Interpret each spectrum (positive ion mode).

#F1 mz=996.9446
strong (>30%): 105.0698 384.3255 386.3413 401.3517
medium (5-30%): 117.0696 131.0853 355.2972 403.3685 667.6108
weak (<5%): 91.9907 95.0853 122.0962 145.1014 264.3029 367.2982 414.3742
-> By mass alone: 131.0853 C10H11+, 117.0696 C9H9+, 105.0698 C8H9+. No formula scored well. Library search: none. RT 1346 s.

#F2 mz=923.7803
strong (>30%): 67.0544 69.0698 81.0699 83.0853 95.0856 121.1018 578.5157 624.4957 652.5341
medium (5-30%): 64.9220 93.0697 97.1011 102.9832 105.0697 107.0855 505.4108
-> By mass alone: 95.0856 C7H11+, 83.0853 C6H11+, 81.0699 C6H9+, 69.0698 C5H9+, 67.0544 C5H7+. No formula scored well. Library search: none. RT 1350 s.

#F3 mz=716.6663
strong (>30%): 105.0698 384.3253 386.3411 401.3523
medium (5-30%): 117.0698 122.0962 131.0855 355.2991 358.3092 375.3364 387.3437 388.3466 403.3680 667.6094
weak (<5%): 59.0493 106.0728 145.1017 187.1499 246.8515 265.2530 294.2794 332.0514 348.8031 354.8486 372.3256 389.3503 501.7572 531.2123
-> By mass alone: 131.0855 C10H11+, 122.0962 C8H12N+, 117.0698 C9H9+, 105.0698 C8H9+. Formula candidates: C45H86N3O3+ (98% of fragment height). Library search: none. RT 1351 s.

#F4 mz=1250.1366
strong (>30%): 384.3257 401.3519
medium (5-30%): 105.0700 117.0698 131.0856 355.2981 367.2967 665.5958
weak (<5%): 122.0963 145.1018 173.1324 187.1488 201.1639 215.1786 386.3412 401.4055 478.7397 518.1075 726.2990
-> By mass alone: 131.0856 C10H11+, 117.0698 C9H9+, 105.0700 C8H9+. No formula scored well. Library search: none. RT 1357 s.

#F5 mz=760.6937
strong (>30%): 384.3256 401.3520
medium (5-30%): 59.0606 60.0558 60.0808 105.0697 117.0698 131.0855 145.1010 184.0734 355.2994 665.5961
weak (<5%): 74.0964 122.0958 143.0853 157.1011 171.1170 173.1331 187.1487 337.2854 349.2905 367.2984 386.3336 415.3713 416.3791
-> By mass alone: 131.0855 C10H11+, 117.0698 C9H9+, 105.0697 C8H9+, 60.0808 C3H10N+, 59.0606 C2H7N2+. No formula scored well. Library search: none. RT 1368 s.

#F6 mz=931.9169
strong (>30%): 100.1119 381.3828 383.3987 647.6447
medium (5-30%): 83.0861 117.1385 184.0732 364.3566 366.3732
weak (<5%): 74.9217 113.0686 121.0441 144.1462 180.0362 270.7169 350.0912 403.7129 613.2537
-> By mass alone: 117.1385 C6H17N2+, 100.1119 C6H14N+, 83.0861 C6H11+. No formula scored well. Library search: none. RT 1346 s.

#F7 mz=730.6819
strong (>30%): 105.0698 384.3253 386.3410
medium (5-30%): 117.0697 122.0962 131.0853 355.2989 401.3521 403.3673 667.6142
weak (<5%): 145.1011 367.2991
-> By mass alone: 131.0853 C10H11+, 122.0962 C8H12N+, 117.0697 C9H9+, 105.0698 C8H9+. Formula candidates: C46H88N3O3+ (100% of fragment height). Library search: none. RT 1366 s.

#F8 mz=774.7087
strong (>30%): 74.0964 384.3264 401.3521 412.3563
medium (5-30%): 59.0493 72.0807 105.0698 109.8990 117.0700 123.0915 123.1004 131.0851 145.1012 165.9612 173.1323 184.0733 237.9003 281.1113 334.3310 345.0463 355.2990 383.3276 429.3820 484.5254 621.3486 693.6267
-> By mass alone: 145.1012 C11H13+, 131.0851 C10H11+, 117.0700 C9H9+, 105.0698 C8H9+, 74.0964 C4H12N+. No formula scored well. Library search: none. RT 1350 s.

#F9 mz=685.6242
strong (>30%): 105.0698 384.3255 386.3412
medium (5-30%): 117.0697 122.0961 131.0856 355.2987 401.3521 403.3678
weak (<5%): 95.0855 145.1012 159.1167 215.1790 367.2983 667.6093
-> Main product ions: 403.3678 C26H47N2O+, 401.3521 C26H45N2O+, 386.3412 C26H44NO+, 384.3255 C26H42NO+, 117.0697 C9H9+, 105.0698 C8H9+. Best ion formula, uncertain: C44H81N2O3+. RT 1355 s.
Chance of each structure for C44H80N2O3 [M+H]+: 15% CCCCCCCCCCCCCCCCCC(=O)NCc1cccc(CNC(=O)CCCCCCCCCCC(O)CCCCCC)c1; 4% CCCCCCCCCCCCCCCCCC(=O)NCc1ccc(CNC(=O)CCCCCCCCCCC(O)CCCCCC)cc1 (in silico); 81% other

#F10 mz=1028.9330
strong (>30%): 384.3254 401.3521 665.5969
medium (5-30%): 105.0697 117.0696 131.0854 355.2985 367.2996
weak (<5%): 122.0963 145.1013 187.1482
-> By mass alone: 131.0854 C10H11+, 117.0696 C9H9+, 105.0697 C8H9+. No formula scored well. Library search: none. RT 1368 s.

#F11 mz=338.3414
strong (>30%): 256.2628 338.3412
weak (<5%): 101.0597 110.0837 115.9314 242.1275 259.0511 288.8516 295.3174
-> Best ion formula, uncertain: C22H44NO+. RT 1366 s.
Chance of each structure for C22H43NO [M+H]+: 23% N-cyclohexylhexadecanamide, CCCCCCCCCCCCCCCC(=O)NC1CCCCC1; 77% other

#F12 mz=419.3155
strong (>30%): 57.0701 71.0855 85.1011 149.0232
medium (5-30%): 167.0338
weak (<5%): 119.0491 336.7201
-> C26H43O4+; most likely C26H42O4 as [M+H]+. No structure assigned. Likely class: Benzene and substituted derivatives. RT 1344 s.
Chance of each structure for C26H42O4 [M+H]+: 30% Diisononyl phthalate, CC(C)CCCCCCOC(=O)c1ccccc1C(=O)OCCCCCCC(C)C; 7% Dinonyl phthalate, CCCCCCCCCOC(=O)c1ccccc1C(=O)OCCCCCCCCC; 6% Bis(3,5,5-trimethylhexyl) phthalate, CC(CCOC(=O)c1ccccc1C(=O)OCCC(C)CC(C)(C)C)CC(C)(C)C; 6% bis(2,4-dimethylheptyl) benzene-1,2-dicarboxylate, CCCC(C)CC(C)COC(=O)c1ccccc1C(=O)OCC(C)CC(C)CCC; 6% Maxacalcitol, C=C1C(=CC=C2CCCC3(C)C2CCC3C(C)OCCC(C)(C)O)CC(O)CC1O; 45% other

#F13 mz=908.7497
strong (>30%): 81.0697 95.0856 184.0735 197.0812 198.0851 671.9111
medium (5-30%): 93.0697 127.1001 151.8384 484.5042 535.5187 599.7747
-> By mass alone: 95.0856 C7H11+, 93.0697 C7H9+, 81.0697 C6H9+. No formula scored well. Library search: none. RT 1351 s.

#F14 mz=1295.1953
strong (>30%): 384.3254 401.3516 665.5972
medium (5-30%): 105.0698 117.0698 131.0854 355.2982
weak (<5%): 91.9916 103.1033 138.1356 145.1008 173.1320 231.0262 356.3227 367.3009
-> By mass alone: 131.0854 C10H11+, 117.0698 C9H9+, 105.0698 C8H9+. No formula scored well. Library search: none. RT 1358 s.

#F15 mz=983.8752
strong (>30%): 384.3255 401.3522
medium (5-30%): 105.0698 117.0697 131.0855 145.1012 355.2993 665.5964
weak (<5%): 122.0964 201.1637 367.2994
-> By mass alone: 145.1012 C11H13+, 131.0855 C10H11+, 117.0697 C9H9+, 105.0698 C8H9+. No formula scored well. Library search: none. RT 1354 s.

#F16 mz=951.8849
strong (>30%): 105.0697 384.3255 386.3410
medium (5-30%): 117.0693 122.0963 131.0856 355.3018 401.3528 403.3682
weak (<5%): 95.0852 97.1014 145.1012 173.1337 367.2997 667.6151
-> By mass alone: 131.0856 C10H11+, 122.0963 C8H12N+, 117.0693 C9H9+, 105.0697 C8H9+. No formula scored well. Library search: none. RT 1352 s.

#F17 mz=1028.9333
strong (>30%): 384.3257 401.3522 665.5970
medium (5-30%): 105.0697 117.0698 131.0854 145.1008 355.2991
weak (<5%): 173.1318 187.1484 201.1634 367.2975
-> By mass alone: 145.1008 C11H13+, 131.0854 C10H11+, 117.0698 C9H9+, 105.0697 C8H9+. No formula scored well. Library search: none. RT 1348 s.

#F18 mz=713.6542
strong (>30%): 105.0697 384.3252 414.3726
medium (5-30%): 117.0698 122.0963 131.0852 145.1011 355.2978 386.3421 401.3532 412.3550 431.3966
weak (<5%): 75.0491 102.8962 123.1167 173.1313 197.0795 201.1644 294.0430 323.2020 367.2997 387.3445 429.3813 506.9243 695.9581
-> Formula candidates: C46H85N2O3+ (84% of fragment height). Top candidate: [M+H]+ of C46H84N2O3. Under C46H85N2O3+: assigned ions: 414.3726 C28H48NO+, 384.3252 C26H42NO+, 105.0697 C8H9+. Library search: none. RT 1354 s.

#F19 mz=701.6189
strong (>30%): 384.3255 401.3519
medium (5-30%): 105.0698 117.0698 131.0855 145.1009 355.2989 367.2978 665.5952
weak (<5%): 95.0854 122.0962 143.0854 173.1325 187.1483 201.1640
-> Tentatively CCCCCCC(O)CCCCCCCCCCC(=O)NCc1cccc(CNC(=O)CCCCCCCCCCC(O)CCCCCC)c1 or a related isomer (C44H80N2O4, [M+H]+). Likely class: Fatty Acyls. RT 1352 s.
Chance of each structure for C44H80N2O4 [M+H]+: 54% CCCCCCC(O)CCCCCCCCCCC(=O)NCc1cccc(CNC(=O)CCCCCCCCCCC(O)CCCCCC)c1; 46% other

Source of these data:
Organism or sample type: Homo sapiens
Instrument: Thermo Q Exactive Orbitrap
Run details: time: 24 hours; genotype: wild type; method: reversed phase C30, positive mode; material: lung cancer cells; strain: A549; treatment: 10pc FBS and [U-13C6] glucose
Title: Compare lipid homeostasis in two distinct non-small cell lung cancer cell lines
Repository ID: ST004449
